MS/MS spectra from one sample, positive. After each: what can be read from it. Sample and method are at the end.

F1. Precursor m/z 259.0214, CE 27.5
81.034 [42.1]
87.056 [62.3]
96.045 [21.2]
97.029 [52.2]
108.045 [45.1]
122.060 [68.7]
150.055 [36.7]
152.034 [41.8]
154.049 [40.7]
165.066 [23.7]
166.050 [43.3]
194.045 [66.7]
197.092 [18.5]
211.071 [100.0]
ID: Small ions: 108.045 C6H6NO+, 97.029 C5H5O2+, 96.045 C5H6NO+, 87.056 C3H7N2O+, 81.034 C5H5O+. No formula scored well. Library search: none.

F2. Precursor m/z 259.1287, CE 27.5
74.024 [100.0] (C2H4NO2+ (C9H15NO3 lost))
81.034 [5.1] (C5H5O+ (C6H14N2O4 lost))
84.045 [85.8] (C4H6NO+ (C7H13NO4 lost))
84.081 [9.3] (C5H10N+ (C6H9NO5 lost))
86.097 [6.2] (C5H12N+ (C6H7NO5 lost))
97.029 [6.5] (C5H5O2+ (C6H14N2O3 lost))
122.060 [5.8] (C7H8NO+ (C4H11NO4 lost))
130.050 [58.3] (C5H8NO3+ (C6H11NO2 lost))
130.086 [40.3] (C6H12NO2+ (C5H7NO3 lost))
150.091 [15.6] (C9H12NO+ (C2H7NO4 lost))
196.097 [22.2] (C10H14NO3+ (CH5NO2 lost))
211.072 [6.6] (C9H11N2O4+ (C2H8O lost))
242.102 [6.7] (C11H16NO5+ (NH3 lost))
259.129 [53.6] (C11H19N2O5+ (precursor))
ID: Ion C11H19N2O5+, likely [M+H]+ of C11H18N2O5; structure open.
Structure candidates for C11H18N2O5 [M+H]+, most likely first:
C=C(C)CC(NC(=O)CCC(N)C(=O)O)C(=O)O (in silico), p=12%
none of these, p=88%

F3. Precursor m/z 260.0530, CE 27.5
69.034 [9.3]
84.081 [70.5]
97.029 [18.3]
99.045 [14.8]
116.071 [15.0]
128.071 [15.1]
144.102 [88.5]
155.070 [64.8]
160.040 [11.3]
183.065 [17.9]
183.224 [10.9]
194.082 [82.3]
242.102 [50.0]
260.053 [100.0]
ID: Small ions: 116.071 C5H10NO2+, 99.045 C5H7O2+, 97.029 C5H5O2+, 69.034 C4H5O+. No formula scored well. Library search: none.

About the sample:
Organism listed for the study: Coptis chinensis
Mass spectrometer: Q Exactive
Dataset: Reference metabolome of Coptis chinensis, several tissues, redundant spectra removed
